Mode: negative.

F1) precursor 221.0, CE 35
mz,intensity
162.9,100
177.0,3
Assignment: [M-H]- of C8H6Cl2O3; best candidate, uncertain: 2,4-Dichlorophenoxyacetic acid, O=C(O)COc1ccc(Cl)cc1Cl. Likely class: Benzene and substituted derivatives. The selected precursor is its M+2 isotope peak. It comes off at 1713 s.

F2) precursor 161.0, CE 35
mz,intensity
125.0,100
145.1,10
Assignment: Best ion formula, uncertain: C6H3Cl2O-. May be an in-source fragment. It comes off at 1717 s.

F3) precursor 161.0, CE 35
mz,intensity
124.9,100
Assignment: Ion formula C6H3Cl2O-; adduct and structure open. May be an in-source fragment. It comes off at 1718 s.

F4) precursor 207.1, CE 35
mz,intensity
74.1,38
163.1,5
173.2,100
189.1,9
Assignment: Best ion formula, uncertain: C10H11N2OS-. May be an in-source fragment. It comes off at 1710 s.

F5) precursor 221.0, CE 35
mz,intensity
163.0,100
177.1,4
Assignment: Best ion formula, uncertain: C8H5Cl2O3-. The selected precursor is its M+2 isotope peak. It comes off at 1711 s.

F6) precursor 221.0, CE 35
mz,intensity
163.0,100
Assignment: Ion formula C8H5Cl2O3-; adduct and structure open. The selected precursor is its M+2 isotope peak. It comes off at 1714 s.

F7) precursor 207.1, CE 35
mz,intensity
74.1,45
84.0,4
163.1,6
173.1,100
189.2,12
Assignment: Best ion formula, uncertain: C10H11N2OS-. May be an in-source fragment. It comes off at 1717 s.

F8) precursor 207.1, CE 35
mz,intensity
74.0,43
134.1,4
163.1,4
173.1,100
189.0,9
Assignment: Best ion formula, uncertain: C10H11N2OS-. May be an in-source fragment. It comes off at 1715 s.

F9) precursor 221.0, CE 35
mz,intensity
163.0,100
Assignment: Best ion formula, uncertain: C8H5Cl2O3-. The selected precursor is its M+2 isotope peak. It comes off at 1720 s.

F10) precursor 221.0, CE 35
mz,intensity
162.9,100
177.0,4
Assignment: Best ion formula, uncertain: C8H5Cl2O3-. The selected precursor is its M+2 isotope peak. It comes off at 1718 s.

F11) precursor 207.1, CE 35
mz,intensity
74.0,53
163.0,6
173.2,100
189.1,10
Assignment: Best ion formula, uncertain: C10H11N2OS-. May be an in-source fragment. It comes off at 1712 s.

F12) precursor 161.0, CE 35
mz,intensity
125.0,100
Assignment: Ion formula C6H3Cl2O-; adduct and structure open. May be an in-source fragment. It comes off at 1720 s.

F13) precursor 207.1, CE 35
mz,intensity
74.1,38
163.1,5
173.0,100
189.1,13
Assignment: Best ion formula, uncertain: C10H11N2OS-. May be an in-source fragment. It comes off at 1720 s.

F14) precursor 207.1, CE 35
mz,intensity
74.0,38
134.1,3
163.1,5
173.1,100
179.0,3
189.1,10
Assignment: Best ion formula, uncertain: C10H11N2OS-. May be an in-source fragment. It comes off at 1713 s.

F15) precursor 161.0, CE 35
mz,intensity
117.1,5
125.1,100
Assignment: Ion formula C6H3Cl2O-; adduct and structure open. May be an in-source fragment. It comes off at 1713 s.

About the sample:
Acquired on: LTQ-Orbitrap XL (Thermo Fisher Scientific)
Sample: a blank or control run
Data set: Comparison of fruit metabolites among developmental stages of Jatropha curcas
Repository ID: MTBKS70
